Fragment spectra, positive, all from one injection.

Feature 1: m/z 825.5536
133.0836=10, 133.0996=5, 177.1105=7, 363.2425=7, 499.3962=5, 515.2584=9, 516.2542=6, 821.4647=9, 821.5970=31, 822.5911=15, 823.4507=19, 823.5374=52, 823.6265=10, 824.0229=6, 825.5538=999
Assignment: Tentative composition C40H82NaO15+. Another ion of the same compound would help confirm this. Retention 378 s.

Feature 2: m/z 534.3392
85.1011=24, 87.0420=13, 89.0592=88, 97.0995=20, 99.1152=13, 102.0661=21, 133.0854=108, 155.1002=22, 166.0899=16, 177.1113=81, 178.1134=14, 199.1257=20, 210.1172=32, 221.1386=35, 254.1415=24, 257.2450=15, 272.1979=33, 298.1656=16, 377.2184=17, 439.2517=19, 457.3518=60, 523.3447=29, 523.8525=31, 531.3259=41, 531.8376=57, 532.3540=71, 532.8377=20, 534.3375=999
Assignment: Low-mass fragments fit 102.0661 C3H8N3O+, 89.0592 C4H9O2+, 85.1011 C6H13+. Often a marker: 89.0592 (polyethylene glycol unit); isomers are possible. Retention 378 s.

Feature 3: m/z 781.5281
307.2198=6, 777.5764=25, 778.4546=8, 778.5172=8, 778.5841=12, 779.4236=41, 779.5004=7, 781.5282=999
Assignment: Tentative composition C38H78NaO14+. Another ion of the same compound would help confirm this. Retention 378 s.

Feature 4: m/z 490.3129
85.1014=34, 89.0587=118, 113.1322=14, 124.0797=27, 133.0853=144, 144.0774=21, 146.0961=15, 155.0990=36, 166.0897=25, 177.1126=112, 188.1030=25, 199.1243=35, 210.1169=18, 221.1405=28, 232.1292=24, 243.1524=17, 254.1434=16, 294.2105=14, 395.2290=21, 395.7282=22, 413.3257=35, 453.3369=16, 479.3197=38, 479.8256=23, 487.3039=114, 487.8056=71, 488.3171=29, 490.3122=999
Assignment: Low-mass fragments fit 146.0961 C10H12N+, 113.1322 C8H17+, 85.1014 C6H13+. Retention 379 s.

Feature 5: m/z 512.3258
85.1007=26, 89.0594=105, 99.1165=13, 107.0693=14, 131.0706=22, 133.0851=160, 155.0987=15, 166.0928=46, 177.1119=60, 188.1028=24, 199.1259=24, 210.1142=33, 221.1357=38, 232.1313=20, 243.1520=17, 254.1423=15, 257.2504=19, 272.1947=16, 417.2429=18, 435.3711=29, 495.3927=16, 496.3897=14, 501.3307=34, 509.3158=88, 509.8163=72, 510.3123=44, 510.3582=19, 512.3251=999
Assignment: Low-mass fragments fit 131.0706 C6H11O3+, 99.1165 C7H15+, 89.0594 C4H9O2+, 85.1007 C6H13+. Often a marker: 89.0594 (polyethylene glycol unit); isomers are possible. Retention 379 s.

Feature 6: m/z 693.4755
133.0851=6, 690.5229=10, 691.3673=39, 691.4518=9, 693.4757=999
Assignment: Tentative composition C34H70NaO12+. Another ion of the same compound would help confirm this. Retention 379 s.

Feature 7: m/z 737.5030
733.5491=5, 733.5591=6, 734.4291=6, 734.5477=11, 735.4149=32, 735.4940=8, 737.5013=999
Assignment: Tentative composition C36H74NaO13+. A better scan would help confirm this. Retention 380 s.

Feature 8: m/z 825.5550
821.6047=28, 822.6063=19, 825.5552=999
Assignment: Tentative composition C40H82NaO15+. Another ion of the same compound would help confirm this. Retention 381 s.

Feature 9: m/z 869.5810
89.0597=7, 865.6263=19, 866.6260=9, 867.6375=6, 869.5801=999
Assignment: Tentative composition C42H86NaO16+. Another ion of the same compound would help confirm this. Retention 381 s.

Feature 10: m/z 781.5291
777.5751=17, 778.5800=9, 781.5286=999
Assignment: Tentative composition C38H78NaO14+. Another ion of the same compound would help confirm this. Retention 381 s.

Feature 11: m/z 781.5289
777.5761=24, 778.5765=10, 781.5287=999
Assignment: Tentative composition C38H78NaO14+. Another ion of the same compound would help confirm this. Retention 382 s.

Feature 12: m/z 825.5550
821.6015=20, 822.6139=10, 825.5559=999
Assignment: Tentative composition C40H82NaO15+. Another ion of the same compound would help confirm this. Retention 382 s.

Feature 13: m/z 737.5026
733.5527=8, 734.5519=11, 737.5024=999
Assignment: Tentative composition C36H74NaO13+. A better scan would help confirm this. Retention 383 s.

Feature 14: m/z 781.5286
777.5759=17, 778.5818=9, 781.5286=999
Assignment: Tentative composition C38H78NaO14+. Another ion of the same compound would help confirm this. Retention 383 s.

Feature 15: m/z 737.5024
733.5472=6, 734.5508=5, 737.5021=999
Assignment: Tentative composition C36H74NaO13+. A better scan would help confirm this. Retention 384 s.
